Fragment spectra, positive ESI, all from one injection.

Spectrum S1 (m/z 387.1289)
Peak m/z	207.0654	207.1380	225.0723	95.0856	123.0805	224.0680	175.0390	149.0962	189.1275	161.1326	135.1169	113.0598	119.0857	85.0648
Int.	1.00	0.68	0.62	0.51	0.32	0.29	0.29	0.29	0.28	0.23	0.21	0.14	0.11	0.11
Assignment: Tentatively Sinapoylhexoside, COc1cc(C=CC(=O)OC2OC(CO)C(O)C(O)C2O)cc(OC)c1O or a related isomer (C17H22O10, [M+H]+). The spectrum may be mixed. tR 204 s. CE 30.
Assigned peaks: 224.0680: C11H12O5+•; 207.1380: C13H19O2+ (C4H4O8 lost); 207.0654: C11H11O4+ (C6H12O6 lost); 189.1275: C13H17O+ (C4H6O9 lost); 175.0390: C10H7O3+; 161.1326: C12H17+; 149.0962: C10H13O+; 135.1169: C10H15+; 123.0805: C8H11O+; 119.0857: C9H11+; 113.0598: C6H9O2+; 95.0856: C7H11+; 85.0648: C5H9O+

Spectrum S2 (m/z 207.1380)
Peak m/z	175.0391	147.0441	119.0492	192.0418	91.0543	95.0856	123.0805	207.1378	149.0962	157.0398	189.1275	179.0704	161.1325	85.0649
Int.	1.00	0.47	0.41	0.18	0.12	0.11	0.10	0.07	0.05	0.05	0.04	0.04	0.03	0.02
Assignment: Ion formula probably C13H19O2+. Possibly formed in the source. Some main peaks are unassigned, so the spectrum may be mixed. The spectrum may be mixed. tR 204 s. CE 30.

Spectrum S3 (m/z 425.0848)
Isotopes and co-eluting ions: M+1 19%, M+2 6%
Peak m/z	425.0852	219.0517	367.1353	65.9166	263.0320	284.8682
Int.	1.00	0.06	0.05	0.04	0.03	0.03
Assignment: Ion formula C17H22KO10+; adduct and structure open. This ion alone may not settle the call. tR 205 s. CE 30.

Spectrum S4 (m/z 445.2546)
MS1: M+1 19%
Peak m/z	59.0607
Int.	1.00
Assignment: Ion formula probably C21H37N2O8+. This ion alone may not settle the call. tR 207 s. CE 30.
Assigned peaks: 59.0607: C2H7N2+

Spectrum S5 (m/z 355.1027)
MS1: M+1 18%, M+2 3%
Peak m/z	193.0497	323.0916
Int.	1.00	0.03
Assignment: C16H19O9+; most likely C16H18O9 as [M+H]+. No structure assigned. Likely class: Coumarins and derivatives. tR 207 s. CE 30.
Assigned peaks: 193.0497: C10H9O4+ (C6H10O5 lost)
Structure candidates for C16H18O9 [M+H]+, most likely first: Scopolin, COc1cc2ccc(=O)oc2cc1OC1OC(CO)C(O)C(O)C1O, p=30%; Magnolioside, COc1cc2oc(=O)ccc2cc1OC1OC(CO)C(O)C(O)C1O, p=10%; other, p=60%

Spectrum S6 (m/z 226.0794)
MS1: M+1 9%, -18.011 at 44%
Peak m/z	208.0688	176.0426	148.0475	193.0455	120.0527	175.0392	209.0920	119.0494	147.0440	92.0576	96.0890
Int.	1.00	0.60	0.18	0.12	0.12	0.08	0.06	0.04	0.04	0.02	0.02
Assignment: Ion formula C11H13O5+; adduct and structure open. What was isolated is the M+1 isotope of that ion. tR 209 s. CE 30.

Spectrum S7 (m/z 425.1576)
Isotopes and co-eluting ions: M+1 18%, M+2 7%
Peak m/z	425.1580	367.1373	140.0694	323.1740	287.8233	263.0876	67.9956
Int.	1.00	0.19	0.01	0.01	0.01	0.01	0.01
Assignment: Ion formula C19H30KO8+; adduct and structure open. This ion alone may not settle the call. tR 210 s. CE 30.

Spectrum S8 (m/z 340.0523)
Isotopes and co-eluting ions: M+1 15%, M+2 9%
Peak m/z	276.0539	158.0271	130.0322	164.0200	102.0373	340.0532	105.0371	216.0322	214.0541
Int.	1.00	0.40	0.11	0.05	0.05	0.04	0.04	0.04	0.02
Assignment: Tentative formulas, best first: C11H18NO7S2+, score 0.67. The first would be C11H17NO7S2 as [M+H]+. If C11H18NO7S2+: fragments: 276.0539 C10H14NO6S+, 158.0271 C6H8NO2S+, 130.0322 C5H8NOS+, 105.0371 C4H9OS+, 102.0373 C4H8NS+. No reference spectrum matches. tR 214 s. CE 30.

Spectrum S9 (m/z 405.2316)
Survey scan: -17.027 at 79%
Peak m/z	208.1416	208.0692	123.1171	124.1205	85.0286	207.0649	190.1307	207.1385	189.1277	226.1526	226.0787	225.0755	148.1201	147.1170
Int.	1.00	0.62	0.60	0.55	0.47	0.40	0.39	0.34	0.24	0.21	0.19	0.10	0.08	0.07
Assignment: Ion formula C19H34NO8+; adduct and structure open. What was isolated is the M+1 isotope of that ion. tR 215 s. CE 30.

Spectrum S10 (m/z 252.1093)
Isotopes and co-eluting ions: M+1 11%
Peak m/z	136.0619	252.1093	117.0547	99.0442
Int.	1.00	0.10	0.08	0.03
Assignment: Tentatively Deoxyadenosine, Nc1ncnc2c1ncn2C1CC(O)C(CO)O1 (C10H13N5O3, [M+H]+). tR 226 s. CE 30.
Assigned peaks: 252.1093: C10H14N5O3+ precursor; 136.0619: C5H6N5+ (C5H8O3 lost); 117.0547: C5H9O3+ (C5H5N5 lost)
Structure candidates for C10H13N5O3 [M+H]+, most likely first: Deoxyadenosine, Nc1ncnc2c1ncn2C1CC(O)C(CO)O1, p=56%; 5'-deoxyadenosine, CC1OC(n2cnc3c(N)ncnc32)C(O)C1O, p=5%; other, p=39%

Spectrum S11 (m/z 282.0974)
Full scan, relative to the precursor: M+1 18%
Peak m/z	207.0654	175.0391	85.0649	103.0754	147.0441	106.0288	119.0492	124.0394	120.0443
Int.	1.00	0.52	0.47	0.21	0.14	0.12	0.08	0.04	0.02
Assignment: Tentatively COc1cc(C=CC(=O)NCC(=O)O)cc(OC)c1O or a related isomer (C13H15NO6, [M+H]+). tR 229 s. CE 30.
Assigned peaks: 207.0654: C11H11O4+ (C2H5NO2 lost); 175.0391: C10H7O3+ (C3H9NO3 lost); 147.0441: C9H7O2+ (C4H9NO4 lost); 124.0394: C6H6NO2+ (C7H10O4 lost); 119.0492: C8H7O+ (C5H9NO5 lost); 106.0288: C6H4NO+ (C7H12O5 lost); 103.0754: C5H11O2+ (C8H5NO4 lost); 85.0649: C5H9O+ (C8H7NO5 lost)
Structure candidates for C13H15NO6 [M+H]+, most likely first: COc1cc(C=CC(=O)NCC(=O)O)cc(OC)c1O, p=41%; COc1cc(C=CC(=O)O)cc(OC)c1OC(=O)CN (in silico), p=7%; other, p=52%

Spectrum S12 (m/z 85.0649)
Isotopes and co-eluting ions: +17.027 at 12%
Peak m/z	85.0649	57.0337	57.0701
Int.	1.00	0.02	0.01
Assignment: Ion formula C5H9O+; adduct and structure open. This scan alone may not settle the call. tR 231 s. CE 30.
Assigned peaks: 85.0649: C5H9O+ precursor; 57.0701: C4H9+ (CO lost); 57.0337: C3H5O+ (C2H4 lost)

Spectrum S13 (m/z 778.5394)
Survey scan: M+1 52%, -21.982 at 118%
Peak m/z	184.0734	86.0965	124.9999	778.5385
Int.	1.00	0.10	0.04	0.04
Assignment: Ion formula probably C42H78NNaO8P+. This ion alone may not settle the call. tR 231 s. CE 30.
Assigned peaks: 778.5385: C42H78NNaO8P+ precursor; 86.0965: C5H12N+

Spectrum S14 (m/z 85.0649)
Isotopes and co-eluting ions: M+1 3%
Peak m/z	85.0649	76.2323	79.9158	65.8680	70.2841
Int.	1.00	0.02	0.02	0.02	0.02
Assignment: Ion formula probably C5H9O+. This scan alone may not settle the call. tR 235 s. CE 30.

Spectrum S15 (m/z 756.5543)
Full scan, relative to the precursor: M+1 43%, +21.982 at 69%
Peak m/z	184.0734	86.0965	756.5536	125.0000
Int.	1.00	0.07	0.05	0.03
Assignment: C42H79NO8P+; most likely C42H78NO8P as [M+H]+. No structure assigned. tR 235 s. CE 30.
Assigned peaks: 756.5536: C42H79NO8P+ precursor; 184.0734: C5H15NO4P+; 86.0965: C5H12N+

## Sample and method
Organism: Arabidopsis thaliana
MS platform: Thermo Q Exactive HF hybrid Orbitrap
Material: plant tissue
Method: HILIC amide, positive mode
Dataset: Arabidopsis Nit1 knockout metabolomics
